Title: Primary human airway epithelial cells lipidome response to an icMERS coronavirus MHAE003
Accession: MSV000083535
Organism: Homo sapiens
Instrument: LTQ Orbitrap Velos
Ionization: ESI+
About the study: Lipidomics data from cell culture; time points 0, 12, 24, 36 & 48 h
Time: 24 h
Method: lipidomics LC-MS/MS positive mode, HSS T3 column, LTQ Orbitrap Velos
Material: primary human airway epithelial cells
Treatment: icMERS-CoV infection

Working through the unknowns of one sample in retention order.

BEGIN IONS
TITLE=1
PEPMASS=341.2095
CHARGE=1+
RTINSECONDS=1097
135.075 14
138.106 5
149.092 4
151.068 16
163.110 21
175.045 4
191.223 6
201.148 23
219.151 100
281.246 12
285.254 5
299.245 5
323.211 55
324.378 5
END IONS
Composition C22H29O3+; not identified further. A better scan would help confirm this. Some main peaks are unassigned, so the spectrum may be mixed.

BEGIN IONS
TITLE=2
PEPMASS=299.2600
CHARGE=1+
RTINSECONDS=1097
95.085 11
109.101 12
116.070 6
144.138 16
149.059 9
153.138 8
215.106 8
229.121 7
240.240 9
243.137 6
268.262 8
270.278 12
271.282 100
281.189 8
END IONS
Low-mass fragments fit 95.085 C7H11+.

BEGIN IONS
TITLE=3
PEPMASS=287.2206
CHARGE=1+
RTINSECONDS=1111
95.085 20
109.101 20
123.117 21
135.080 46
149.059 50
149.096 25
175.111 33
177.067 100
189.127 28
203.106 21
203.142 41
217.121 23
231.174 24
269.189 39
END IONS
Ion formula probably C16H31O4+. This spectrum alone may not be enough to confirm it.

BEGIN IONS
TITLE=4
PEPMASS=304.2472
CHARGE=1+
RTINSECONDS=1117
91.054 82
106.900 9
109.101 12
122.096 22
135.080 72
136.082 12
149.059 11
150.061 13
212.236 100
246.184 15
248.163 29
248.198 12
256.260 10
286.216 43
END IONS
Tentative formulas, best first: C16H34NO4+ (51% of fragment height). If C16H34NO4+: assigned ions: 212.236 C14H30N+, 135.080 C9H11O+, 122.096 C8H12N+, 109.101 C8H13+, 91.054 C7H7+.

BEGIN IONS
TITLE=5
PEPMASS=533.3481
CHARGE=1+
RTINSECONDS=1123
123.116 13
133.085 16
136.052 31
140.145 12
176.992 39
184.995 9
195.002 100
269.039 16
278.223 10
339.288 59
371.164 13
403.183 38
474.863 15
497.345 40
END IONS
Ion formula probably C30H50N2O4P+. Another ion of the same compound would help confirm this.

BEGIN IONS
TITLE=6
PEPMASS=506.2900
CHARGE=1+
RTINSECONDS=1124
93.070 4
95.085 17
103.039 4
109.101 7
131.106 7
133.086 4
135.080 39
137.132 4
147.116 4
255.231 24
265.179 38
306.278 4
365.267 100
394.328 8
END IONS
Tentative formulas, best first: C28H44NO5S+ (100% of fragment height); C31H40NO5+ (96% of fragment height). If C28H44NO5S+: assigned ions: 365.267 C22H37O4+, 306.278 C20H36NO+, 265.179 C16H25O3+, 255.231 C16H31O2+, 137.132 C10H17+, 135.080 C9H11O+, 131.106 C7H15O2+, 109.101 C8H13+, 103.039 C4H7O3+, 95.085 C7H11+.

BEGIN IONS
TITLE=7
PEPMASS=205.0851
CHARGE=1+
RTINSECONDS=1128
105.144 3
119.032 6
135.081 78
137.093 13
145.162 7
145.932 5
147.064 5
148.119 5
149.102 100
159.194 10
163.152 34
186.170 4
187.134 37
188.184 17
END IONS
Composition C12H13O3+; not identified further. A better scan would help confirm this. Some main peaks are unassigned, so the spectrum may be mixed.

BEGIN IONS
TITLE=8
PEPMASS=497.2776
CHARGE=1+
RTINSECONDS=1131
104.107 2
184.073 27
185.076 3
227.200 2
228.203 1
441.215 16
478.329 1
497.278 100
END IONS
Neutral losses: C4H8 to 441.215. Low-mass fragments fit 104.107 C5H14NO+.

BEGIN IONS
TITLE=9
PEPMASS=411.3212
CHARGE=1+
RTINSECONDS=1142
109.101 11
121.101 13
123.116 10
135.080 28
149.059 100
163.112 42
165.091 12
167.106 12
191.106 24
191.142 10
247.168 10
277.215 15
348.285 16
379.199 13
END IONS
Low-mass fragments fit 163.112 C11H15O+, 123.116 C9H15+, 121.101 C9H13+, 109.101 C8H13+. Tentative formulas, best first: C26H44NaO2+ (80% of fragment height).

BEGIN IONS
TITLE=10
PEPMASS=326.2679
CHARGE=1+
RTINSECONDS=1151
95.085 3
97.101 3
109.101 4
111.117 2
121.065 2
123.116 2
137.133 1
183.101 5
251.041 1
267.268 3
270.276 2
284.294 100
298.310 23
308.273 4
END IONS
Ion formula probably C19H36NO3+. A better scan would help confirm this.

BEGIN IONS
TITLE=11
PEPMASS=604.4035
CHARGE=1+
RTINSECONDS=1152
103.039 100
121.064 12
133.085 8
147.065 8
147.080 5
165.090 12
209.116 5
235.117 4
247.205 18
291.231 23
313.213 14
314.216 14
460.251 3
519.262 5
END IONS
Tentatively CCCCCCCCCc1ccc(OCCOCCOCCOCCOCCOCCOCCOCC(=O)O)cc1 (C31H54O10, [M+NH4]+).
Ranked candidates for C31H54O10 [M+NH4]+: CCCCCCCCCc1ccc(OCCOCCOCCOCCOCCOCCOCCOCC(=O)O)cc1: 0.63; CCC(C)CCC(CC)c1ccc(OCCOCCOCCOCCOCCOCCOCCOCC(=O)O)cc1: 0.06; none of these: 0.31
Annotated peaks: 103.039 C4H7O3+; 121.064 C8H9O+; 133.085 C6H13O3+; 147.065 C6H11O4+; 147.080 C10H11O+; 165.090 C10H13O2+; 209.116 C12H17O3+; 247.205 C17H27O+; 291.231 C19H31O2+

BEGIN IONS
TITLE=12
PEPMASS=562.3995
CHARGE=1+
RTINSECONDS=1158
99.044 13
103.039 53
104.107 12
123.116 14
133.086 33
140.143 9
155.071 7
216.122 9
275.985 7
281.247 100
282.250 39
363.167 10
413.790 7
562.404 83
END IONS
Low-mass fragments fit 140.143 C9H18N+, 133.086 C6H13O3+, 123.116 C9H15+, 104.107 C5H14NO+, 103.039 C4H7O3+, 99.044 C5H7O2+.

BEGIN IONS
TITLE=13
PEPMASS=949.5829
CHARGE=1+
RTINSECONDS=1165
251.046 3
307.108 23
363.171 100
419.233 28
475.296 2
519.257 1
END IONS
Ion formula probably C56H87O8P2+.
Ranked candidates for C28H43O4P [2M+H]+: bis(2,4-ditert-butylphenyl) hydrogen phosphate, CC(C)(C)c1ccc(OP(=O)(O)Oc2ccc(C(C)(C)C)cc2C(C)(C)C)c(C(C)(C)C)c1: 0.30; bis(2,6-ditert-butylphenyl) hydrogen phosphate, CC(C)(C)c1cccc(C(C)(C)C)c1OP(=O)(O)Oc1c(C(C)(C)C)cccc1C(C)(C)C: 0.06; bis(2,3-ditert-butylphenyl) hydrogen phosphate, CC(C)(C)c1cccc(OP(=O)(O)Oc2cccc(C(C)(C)C)c2C(C)(C)C)c1C(C)(C)C: 0.03; none of these: 0.61
Annotated peaks: 307.108 C16H20O4P+

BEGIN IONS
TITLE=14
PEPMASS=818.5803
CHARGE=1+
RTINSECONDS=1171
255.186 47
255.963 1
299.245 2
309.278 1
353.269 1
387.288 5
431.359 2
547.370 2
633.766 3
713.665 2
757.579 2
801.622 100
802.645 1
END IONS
Composition C40H84NO15+; not identified further. A better scan would help confirm this. Some main peaks are unassigned, so the spectrum may be mixed.

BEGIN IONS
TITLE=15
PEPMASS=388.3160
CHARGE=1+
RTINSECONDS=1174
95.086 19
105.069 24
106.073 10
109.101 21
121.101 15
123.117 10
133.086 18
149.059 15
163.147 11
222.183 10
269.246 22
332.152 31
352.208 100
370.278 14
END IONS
Low-mass fragments fit 163.147 C12H19+, 133.086 C6H13O3+, 123.117 C9H15+, 121.101 C9H13+, 109.101 C8H13+, 105.069 C8H9+, 95.086 C7H11+.

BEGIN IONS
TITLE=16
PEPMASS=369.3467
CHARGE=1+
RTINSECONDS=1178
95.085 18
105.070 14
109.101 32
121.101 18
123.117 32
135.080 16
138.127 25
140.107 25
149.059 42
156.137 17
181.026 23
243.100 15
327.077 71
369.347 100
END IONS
Low-mass fragments fit 140.107 C8H14NO+, 138.127 C9H16N+, 123.117 C9H15+, 121.101 C9H13+, 109.101 C8H13+, 105.070 C8H9+, 95.085 C7H11+.

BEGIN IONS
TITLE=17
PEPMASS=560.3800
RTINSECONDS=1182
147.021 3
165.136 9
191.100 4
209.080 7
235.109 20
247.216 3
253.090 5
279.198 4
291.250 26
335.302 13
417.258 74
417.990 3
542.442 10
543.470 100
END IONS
Ion formula probably C29H54NO9+. A better scan would help confirm this. Some main peaks are unassigned, so the spectrum may be mixed.

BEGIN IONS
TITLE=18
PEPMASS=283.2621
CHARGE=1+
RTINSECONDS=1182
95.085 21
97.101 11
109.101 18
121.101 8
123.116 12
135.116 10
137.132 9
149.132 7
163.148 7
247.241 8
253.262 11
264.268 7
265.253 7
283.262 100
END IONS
C18H35O2+; most likely C18H34O2 as [M+H]+. No structure assigned.
Annotated peaks: 95.085 C7H11+; 97.101 C7H13+; 109.101 C8H13+; 121.101 C9H13+; 123.116 C9H15+; 135.116 C10H15+; 137.132 C10H17+; 149.132 C11H17+; 247.241 C18H31+; 283.262 C18H35O2+ (precursor)

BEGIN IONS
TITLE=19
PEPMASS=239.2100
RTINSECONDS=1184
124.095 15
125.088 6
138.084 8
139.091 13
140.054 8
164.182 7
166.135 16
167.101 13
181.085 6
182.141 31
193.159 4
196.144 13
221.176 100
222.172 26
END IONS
Composition C14H27N2O+; not identified further. A better scan would help confirm this.
Annotated peaks: 193.159 C13H21O+; 221.176 C14H23NO+•

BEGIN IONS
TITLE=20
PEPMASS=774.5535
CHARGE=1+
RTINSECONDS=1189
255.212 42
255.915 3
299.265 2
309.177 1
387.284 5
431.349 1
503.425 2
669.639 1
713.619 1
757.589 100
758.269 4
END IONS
Composition C38H80NO14+; not identified further. A better scan would help confirm this. Some main peaks are unassigned, so the spectrum may be mixed.

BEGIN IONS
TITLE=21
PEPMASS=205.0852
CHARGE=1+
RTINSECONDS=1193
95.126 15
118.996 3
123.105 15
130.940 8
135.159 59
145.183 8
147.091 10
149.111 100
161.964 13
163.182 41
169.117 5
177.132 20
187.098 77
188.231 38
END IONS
Composition C12H13O3+; not identified further. A better scan would help confirm this. Some main peaks are unassigned, so the spectrum may be mixed.

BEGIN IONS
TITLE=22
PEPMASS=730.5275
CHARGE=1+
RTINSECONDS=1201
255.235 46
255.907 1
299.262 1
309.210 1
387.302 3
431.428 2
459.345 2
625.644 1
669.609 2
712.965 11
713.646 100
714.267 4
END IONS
Composition C36H76NO13+; not identified further. A better scan would help confirm this. Some main peaks are unassigned, so the spectrum may be mixed.

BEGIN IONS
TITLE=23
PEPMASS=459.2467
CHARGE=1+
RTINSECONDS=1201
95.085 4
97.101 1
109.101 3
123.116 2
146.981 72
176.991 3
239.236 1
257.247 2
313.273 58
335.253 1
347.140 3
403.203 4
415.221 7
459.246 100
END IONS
Tentatively C=COP(=O)(O)OCC(O)COC(=O)CCCCCCCCCCCCCCC or a related isomer (C21H41O7P, [M+Na]+). Likely class: Glycerophospholipids.
Ranked candidates for C21H41O7P [M+Na]+: C=COP(=O)(O)OCC(O)COC(=O)CCCCCCCCCCCCCCC: 0.25; CCCCCCCCCCCCCCCC(=O)OCC(O)COP1(=O)OCCO1 (in silico): 0.10; none of these: 0.65
Annotated peaks: 95.085 C7H11+; 146.981 C2H5NaO4P+; 313.273 C19H37O3+; 459.246 C21H41NaO7P+ (precursor)

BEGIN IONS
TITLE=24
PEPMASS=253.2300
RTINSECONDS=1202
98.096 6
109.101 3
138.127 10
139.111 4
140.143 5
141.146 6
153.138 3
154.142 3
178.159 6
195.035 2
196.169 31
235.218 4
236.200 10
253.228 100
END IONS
Unassigned.

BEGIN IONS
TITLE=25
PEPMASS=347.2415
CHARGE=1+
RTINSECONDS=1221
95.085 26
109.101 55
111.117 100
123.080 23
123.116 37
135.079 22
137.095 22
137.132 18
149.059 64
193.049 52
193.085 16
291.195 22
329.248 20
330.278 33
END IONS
Low-mass fragments fit 137.132 C10H17+, 123.116 C9H15+, 111.117 C8H15+, 109.101 C8H13+, 95.085 C7H11+.

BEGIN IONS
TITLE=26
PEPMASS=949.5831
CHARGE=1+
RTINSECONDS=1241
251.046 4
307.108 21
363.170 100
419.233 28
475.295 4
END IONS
Ion formula probably C56H87O8P2+.
Ranked candidates for C28H43O4P [2M+H]+: bis(2,4-ditert-butylphenyl) hydrogen phosphate, CC(C)(C)c1ccc(OP(=O)(O)Oc2ccc(C(C)(C)C)cc2C(C)(C)C)c(C(C)(C)C)c1: 0.30; bis(2,6-ditert-butylphenyl) hydrogen phosphate, CC(C)(C)c1cccc(C(C)(C)C)c1OP(=O)(O)Oc1c(C(C)(C)C)cccc1C(C)(C)C: 0.06; bis(2,3-ditert-butylphenyl) hydrogen phosphate, CC(C)(C)c1cccc(OP(=O)(O)Oc2cccc(C(C)(C)C)c2C(C)(C)C)c1C(C)(C)C: 0.03; none of these: 0.61

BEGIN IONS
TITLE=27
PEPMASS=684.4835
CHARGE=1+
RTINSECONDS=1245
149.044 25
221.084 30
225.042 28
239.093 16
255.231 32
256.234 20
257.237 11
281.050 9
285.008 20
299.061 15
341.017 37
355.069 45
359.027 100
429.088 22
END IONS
Reads as siloxane background ion.

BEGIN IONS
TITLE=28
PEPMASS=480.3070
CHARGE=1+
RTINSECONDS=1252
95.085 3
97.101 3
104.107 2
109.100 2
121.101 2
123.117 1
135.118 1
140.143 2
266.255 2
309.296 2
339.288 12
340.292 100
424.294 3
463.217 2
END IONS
Composition C23H47NO7P+; not identified further.

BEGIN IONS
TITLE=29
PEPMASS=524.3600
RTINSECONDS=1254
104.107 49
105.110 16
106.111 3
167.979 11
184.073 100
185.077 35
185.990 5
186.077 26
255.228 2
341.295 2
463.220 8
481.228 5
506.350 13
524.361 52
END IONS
Ion formula probably C26H53NO7P+. What was isolated is the M+2 isotope of that ion.
